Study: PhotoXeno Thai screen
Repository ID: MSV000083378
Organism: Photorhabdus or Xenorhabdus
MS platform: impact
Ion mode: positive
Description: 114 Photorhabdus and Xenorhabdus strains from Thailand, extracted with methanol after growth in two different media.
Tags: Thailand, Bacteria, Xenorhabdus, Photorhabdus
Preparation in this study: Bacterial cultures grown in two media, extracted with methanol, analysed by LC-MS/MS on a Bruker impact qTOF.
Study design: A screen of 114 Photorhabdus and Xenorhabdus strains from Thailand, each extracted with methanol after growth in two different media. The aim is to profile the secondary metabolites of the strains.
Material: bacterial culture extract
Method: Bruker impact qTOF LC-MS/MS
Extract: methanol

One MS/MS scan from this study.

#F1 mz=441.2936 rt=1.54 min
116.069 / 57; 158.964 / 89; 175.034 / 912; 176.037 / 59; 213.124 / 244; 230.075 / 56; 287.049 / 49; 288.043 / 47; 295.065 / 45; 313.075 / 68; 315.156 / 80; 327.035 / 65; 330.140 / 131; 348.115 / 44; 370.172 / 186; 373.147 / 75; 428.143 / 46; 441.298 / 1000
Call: Ion formula probably C26H42NaO4+. The call may need more than this one scan.
Candidates for C26H42O4 [M+Na]+, with the chance of each: Diisononyl phthalate, CC(C)CCCCCCOC(=O)c1ccccc1C(=O)OCCCCCCC(C)C, p=28% | Bis(3,5,5-trimethylhexyl) phthalate, CC(CCOC(=O)c1ccccc1C(=O)OCCC(C)CC(C)(C)C)CC(C)(C)C, p=6% | bis(2,4-dimethylheptyl) benzene-1,2-dicarboxylate, CCCC(C)CC(C)COC(=O)c1ccccc1C(=O)OCC(C)CC(C)CCC, p=4% | Dinonyl phthalate, CCCCCCCCCOC(=O)c1ccccc1C(=O)OCCCCCCCCC, p=3% | none of these, p=59%
